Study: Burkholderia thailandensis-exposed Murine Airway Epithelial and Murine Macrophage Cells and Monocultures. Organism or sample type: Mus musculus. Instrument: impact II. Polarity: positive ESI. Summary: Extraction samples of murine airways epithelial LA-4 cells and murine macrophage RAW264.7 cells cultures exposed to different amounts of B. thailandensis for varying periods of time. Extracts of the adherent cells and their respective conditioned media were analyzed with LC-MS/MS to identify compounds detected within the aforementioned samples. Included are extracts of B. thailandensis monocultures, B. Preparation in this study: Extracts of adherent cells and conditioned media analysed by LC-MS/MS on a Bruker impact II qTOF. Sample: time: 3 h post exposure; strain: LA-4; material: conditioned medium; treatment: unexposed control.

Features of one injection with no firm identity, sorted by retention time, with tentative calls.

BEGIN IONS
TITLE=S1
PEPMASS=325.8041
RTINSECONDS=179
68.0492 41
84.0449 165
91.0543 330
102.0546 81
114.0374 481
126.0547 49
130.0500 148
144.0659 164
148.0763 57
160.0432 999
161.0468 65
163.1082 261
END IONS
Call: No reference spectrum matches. No confident formula. Small ions: 102.0546 C4H8NO2+, 91.0543 C7H7+, 84.0449 C4H6NO+. Commonly read as 91.0543 (benzyl or tropylium), 84.0449 (glutamate or glutamine fragment), though other structures fit.

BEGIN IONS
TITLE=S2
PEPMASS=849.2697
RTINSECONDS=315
109.0283 46 C6H5O2+
160.0430 695 C6H10NO2S+
176.0712 257 C10H10NO2+
194.0812 157 C10H12NO3+
217.0643 233
301.1179 65
320.1127 68
335.1063 608
355.0647 91
497.1597 96
515.1685 999
END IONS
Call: Ion formula probably C38H49N4O14S2+. Another ion of the same compound would help confirm this.

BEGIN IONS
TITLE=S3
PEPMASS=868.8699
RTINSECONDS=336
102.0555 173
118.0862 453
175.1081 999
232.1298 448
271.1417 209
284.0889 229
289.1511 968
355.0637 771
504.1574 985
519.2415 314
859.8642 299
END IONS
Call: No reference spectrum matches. No confident formula. Small ions: 118.0862 C5H12NO2+, 102.0555 C4H8NO2+.

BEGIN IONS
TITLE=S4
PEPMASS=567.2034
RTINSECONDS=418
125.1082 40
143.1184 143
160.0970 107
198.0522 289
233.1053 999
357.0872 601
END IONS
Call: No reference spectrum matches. No confident formula. Small ions: 160.0970 C7H14NO3+, 143.1184 C7H15N2O+.

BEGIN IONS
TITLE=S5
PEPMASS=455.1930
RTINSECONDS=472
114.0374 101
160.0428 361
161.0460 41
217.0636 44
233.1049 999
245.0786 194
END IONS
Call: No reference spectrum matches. Candidate ion formulas, none certain: C18H32N4NaO6S+, score 0.20.

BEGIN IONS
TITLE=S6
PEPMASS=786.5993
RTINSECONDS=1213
86.0962 37
184.0734 999 C5H15NO4P+
786.5994 126 precursor
END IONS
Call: The ion is C44H85NO8P+. Class: Glycerophospholipids.

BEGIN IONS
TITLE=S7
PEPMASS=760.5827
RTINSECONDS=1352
86.0959 34
101.0708 143
184.0730 999 C5H15NO4P+
760.5806 196 precursor
END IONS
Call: Ion C42H83NO8P+, likely [M+H]+ of C42H82NO8P; structure open. Class: Glycerophospholipids.
